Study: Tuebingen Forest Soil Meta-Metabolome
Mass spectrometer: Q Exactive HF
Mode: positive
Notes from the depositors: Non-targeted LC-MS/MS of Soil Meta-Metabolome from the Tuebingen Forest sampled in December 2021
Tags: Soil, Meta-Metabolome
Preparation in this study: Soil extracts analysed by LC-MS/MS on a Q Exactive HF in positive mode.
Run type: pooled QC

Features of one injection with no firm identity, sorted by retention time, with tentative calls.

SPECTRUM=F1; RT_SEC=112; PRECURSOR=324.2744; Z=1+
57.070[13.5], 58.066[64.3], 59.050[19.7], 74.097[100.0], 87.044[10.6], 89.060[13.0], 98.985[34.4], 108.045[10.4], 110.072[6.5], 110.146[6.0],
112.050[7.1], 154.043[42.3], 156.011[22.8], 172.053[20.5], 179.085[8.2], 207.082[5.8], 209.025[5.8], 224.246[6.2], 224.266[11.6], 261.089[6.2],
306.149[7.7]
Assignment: Small ions: 110.072 C5H8N3+, 108.045 C6H6NO+, 89.060 C4H9O2+, 87.044 C4H7O2+, 74.097 C4H12N+, 59.050 C3H7O+, 57.070 C4H9+. Formula: undetermined. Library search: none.

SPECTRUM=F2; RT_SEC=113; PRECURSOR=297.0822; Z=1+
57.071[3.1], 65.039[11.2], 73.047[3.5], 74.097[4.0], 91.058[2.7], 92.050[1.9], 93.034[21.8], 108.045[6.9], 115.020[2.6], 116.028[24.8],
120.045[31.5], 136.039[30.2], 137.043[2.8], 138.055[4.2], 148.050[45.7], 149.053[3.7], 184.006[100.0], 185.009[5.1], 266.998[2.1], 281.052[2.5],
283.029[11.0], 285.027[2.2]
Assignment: Small ions: 148.050 C7H6N3O+, 136.039 C7H6NO2+, 108.045 C6H6NO+, 93.034 C6H5O+, 65.039 C5H5+. Formula: undetermined. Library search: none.

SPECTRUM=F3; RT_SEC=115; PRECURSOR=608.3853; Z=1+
73.047[32.3], 74.097[10.1], 84.091[4.7], 87.044[12.7] "C4H7O2+", 89.060[100.0] "C4H9O2+", 91.058[40.0], 113.110[5.3], 133.086[39.1] "C6H13O3+", 149.044[4.8] "C5H9O5+", 164.974[5.5],
167.056[11.3] "C5H11O6+", 177.111[9.5], 202.895[5.1], 239.093[17.1], 285.009[25.8], 299.061[22.6] "C9H15O11+", 300.066[4.7], 303.336[8.0], 344.970[5.8], 355.071[23.9]
Assignment: [M+NH4]+ of C26H54O14; best candidate, uncertain: HO-PEG13-OH, OCCOCCOCCOCCOCCOCCOCCOCCOCCOCCOCCOCCOCCO. Class: Organooxygen compounds.
Structure candidates for C26H54O14 [M+NH4]+, most likely first: HO-PEG13-OH, OCCOCCOCCOCCOCCOCCOCCOCCOCCOCCOCCOCCOCCO, p=0.64 | not listed, p=0.36

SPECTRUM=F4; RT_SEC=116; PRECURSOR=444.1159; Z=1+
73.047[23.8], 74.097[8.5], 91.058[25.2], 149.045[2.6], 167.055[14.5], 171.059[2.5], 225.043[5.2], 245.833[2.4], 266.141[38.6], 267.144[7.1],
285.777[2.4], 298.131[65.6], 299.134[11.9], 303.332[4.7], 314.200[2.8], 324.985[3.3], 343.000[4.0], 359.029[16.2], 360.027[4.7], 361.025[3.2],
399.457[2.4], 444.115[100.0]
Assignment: Small ions: 74.097 C4H12N+. Formula: undetermined. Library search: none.

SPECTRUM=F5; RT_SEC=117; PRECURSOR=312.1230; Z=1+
58.066[1.9], 74.097[20.0], 100.851[1.8], 118.990[1.6], 149.059[7.5] "C9H9O2+", 210.090[2.1], 212.107[2.1], 218.869[4.3], 222.090[3.9], 238.086[20.0] "C15H12NO2+",
239.090[3.2], 240.100[4.7], 266.081[100.0] "C16H12NO3+", 267.084[22.3], 268.091[2.2], 284.091[3.0], 312.123[48.8] "C18H18NO4+ precursor"
Assignment: Likely formula C18H17NO4 ([M+H]+, ion C18H18NO4+).

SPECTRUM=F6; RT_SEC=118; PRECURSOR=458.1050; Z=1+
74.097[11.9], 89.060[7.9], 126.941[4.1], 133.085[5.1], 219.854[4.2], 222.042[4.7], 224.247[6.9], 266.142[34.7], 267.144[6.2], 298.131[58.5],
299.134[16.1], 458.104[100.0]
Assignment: Small ions: 89.060 C4H9O2+, 74.097 C4H12N+. Formula: undetermined. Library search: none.

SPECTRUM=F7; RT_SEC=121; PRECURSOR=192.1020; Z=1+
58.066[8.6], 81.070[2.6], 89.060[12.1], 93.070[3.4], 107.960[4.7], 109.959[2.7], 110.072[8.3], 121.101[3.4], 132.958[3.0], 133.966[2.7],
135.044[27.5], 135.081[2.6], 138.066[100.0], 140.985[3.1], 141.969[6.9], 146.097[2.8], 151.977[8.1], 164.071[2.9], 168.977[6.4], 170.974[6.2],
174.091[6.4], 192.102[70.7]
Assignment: Tentative composition C11H14NO2+. This spectrum alone may not be enough to confirm it.

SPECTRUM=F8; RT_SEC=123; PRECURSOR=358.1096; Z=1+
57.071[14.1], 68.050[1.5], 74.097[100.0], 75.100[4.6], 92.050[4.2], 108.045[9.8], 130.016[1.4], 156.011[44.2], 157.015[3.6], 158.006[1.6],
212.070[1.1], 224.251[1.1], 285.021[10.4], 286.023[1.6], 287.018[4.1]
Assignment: Small ions: 108.045 C6H6NO+, 74.097 C4H12N+. Formula: undetermined. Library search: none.
